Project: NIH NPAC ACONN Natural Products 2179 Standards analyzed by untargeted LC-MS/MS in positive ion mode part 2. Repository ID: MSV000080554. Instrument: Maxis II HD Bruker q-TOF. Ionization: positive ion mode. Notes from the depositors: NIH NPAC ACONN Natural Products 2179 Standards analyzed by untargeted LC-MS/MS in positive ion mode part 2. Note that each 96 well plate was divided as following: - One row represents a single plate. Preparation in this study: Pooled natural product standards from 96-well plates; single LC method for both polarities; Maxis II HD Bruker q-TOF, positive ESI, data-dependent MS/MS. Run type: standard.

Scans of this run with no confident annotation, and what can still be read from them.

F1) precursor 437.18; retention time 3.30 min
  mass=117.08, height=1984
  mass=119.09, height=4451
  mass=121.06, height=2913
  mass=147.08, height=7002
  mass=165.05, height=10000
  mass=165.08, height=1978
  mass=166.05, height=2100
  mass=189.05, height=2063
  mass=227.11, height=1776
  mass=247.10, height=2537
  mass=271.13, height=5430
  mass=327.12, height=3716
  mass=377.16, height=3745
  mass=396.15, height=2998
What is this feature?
Ion formula probably C26H26N2NaO3+. Another ion of the same compound would help confirm this. Estimated probability 0.67.

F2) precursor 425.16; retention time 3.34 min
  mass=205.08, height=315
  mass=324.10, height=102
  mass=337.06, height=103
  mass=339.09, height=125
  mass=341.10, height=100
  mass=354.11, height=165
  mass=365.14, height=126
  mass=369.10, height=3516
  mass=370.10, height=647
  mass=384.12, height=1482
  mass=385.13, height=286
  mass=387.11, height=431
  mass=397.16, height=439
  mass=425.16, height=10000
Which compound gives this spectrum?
Tentatively C=CCC12CC(OC)C(=O)C(OC)=C1OC(c1cc(OC)c3c(c1)OCO3)C2C (C22H26O7, [M+Na]+). Estimated probability 0.60.
Possible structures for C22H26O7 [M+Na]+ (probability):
- C=CCC12CC(OC)C(=O)C(OC)=C1OC(c1cc(OC)c3c(c1)OCO3)C2C, p=0.60
- not listed, p=0.40

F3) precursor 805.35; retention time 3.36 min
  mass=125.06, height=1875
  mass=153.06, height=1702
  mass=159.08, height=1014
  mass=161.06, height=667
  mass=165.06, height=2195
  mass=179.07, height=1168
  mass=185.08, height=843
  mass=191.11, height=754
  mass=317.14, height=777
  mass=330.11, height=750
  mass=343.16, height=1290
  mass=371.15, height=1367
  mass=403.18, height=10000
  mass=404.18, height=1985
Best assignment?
Ion formula probably C44H53O14+. Another ion of the same compound would help confirm this. Estimated probability 0.72.

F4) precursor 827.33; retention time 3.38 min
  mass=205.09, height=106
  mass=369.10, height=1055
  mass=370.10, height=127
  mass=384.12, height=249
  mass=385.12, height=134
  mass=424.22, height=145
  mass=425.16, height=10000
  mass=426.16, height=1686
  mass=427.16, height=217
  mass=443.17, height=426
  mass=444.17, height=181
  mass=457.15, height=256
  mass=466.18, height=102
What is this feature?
Ion formula probably C44H52NaO14+. Estimated probability 0.73.

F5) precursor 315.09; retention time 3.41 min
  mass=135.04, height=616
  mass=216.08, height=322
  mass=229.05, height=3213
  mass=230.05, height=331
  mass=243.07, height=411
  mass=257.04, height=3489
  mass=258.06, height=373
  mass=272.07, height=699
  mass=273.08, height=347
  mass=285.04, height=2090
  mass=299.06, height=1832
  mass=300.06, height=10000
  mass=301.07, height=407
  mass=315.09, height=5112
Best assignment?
Likely Jaranol, COc1cc(O)c2c(=O)c(OC)c(-c3ccc(O)cc3)oc2c1 or a close isomer (C17H14O6, [M+H]+). Estimated probability 0.79.
Possible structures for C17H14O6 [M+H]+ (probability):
- Jaranol, COc1cc(O)c2c(=O)c(OC)c(-c3ccc(O)cc3)oc2c1, p=0.18
- 7,4'-Dihydroxy-3,6-dimethoxyflavone, COc1cc2c(=O)c(OC)c(-c3ccc(O)cc3)oc2cc1O, p=0.04
- Ermanin, COc1ccc(-c2oc3cc(O)cc(O)c3c(=O)c2OC)cc1, p=0.04
- COc1cc2oc(-c3ccc(O)cc3)c(OC)c(=O)c2cc1O (in silico), p=0.04
- not listed, p=0.70

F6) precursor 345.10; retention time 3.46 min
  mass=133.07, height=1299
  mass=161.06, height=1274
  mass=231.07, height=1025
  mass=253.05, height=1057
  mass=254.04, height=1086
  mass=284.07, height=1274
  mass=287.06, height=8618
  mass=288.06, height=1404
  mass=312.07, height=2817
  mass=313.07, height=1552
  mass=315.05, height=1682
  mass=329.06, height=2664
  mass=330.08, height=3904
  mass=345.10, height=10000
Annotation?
Tentatively santin, COc1ccc(-c2oc3cc(O)c(OC)c(O)c3c(=O)c2OC)cc1 or a related isomer (C18H16O7, [M+H]+). Estimated probability 0.69.
Possible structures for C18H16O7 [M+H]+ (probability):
- santin, COc1ccc(-c2oc3cc(O)c(OC)c(O)c3c(=O)c2OC)cc1, p=0.12
- 5,7dihydroxy,3,6,3'trimethoxyflavone, COc1cccc(-c2oc3cc(O)c(OC)c(O)c3c(=O)c2OC)c1, p=0.07
- not listed, p=0.81

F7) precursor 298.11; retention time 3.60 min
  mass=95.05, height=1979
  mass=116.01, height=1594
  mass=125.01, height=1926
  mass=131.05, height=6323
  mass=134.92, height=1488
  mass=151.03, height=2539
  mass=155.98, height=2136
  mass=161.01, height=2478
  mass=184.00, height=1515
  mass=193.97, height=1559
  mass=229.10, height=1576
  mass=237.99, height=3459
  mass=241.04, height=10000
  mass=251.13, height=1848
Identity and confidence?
Ion formula probably C17H16NO4+. A better scan would help confirm this.

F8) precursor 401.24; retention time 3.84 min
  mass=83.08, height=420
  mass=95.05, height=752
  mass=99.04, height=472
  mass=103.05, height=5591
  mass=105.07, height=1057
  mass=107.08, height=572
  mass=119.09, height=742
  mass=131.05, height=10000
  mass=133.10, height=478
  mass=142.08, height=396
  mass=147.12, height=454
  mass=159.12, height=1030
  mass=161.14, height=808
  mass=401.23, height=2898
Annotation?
Ion formula probably C24H33O5+. A better scan would help confirm this. Estimated probability 0.55.
Possible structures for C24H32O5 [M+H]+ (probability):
- CC(C)C1C(OC(=O)C=Cc2ccccc2)CC2(C)OC2CCC2(C)OC2C1O, p=0.24
- CC(C)C1C(O)CC2(C)OC2CCC2(C)OC2C1OC(=O)C=Cc1ccccc1, p=0.03
- not listed, p=0.73

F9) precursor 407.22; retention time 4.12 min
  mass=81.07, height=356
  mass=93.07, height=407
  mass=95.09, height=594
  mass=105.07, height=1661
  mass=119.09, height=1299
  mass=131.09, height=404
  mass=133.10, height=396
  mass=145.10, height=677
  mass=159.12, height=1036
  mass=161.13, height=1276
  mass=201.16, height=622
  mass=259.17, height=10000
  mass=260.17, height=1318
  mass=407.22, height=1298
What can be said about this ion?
Ion formula probably C24H32NaO4+. Estimated probability 0.56.
Possible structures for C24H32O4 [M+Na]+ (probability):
- CC1=CCCC2(C)OC2C(O)C(C(C)C)C(OC(=O)C=Cc2ccccc2)C1, p=0.41
- not listed, p=0.59

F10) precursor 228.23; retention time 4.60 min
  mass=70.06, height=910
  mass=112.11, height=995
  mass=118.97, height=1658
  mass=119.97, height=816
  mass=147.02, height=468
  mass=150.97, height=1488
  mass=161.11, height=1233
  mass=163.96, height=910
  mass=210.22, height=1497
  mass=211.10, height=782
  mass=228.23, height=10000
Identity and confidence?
Ion formula probably C14H30NO+. A better scan would help confirm this.

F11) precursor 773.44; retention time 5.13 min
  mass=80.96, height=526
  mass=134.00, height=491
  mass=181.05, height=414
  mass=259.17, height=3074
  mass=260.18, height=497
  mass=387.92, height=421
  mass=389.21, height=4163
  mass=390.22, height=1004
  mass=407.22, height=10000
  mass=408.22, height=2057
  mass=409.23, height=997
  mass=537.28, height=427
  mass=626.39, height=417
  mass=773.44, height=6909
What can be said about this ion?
Likely Monactin, CCC1CC2CCC(O2)C(C)C(=O)OC(C)CC2CCC(O2)C(C)C(=O)OC(C)CC2CCC(O2)C(C)C(=O)OC(C)CC2CCC(O2)C(C)C(=O)O1 (C41H66O12, [M+Na]+). A better scan would help confirm this. Estimated probability 0.72.
Possible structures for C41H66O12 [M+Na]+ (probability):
- Monactin, CCC1CC2CCC(O2)C(C)C(=O)OC(C)CC2CCC(O2)C(C)C(=O)OC(C)CC2CCC(O2)C(C)C(=O)OC(C)CC2CCC(O2)C(C)C(=O)O1, p=0.72
- not listed, p=0.28
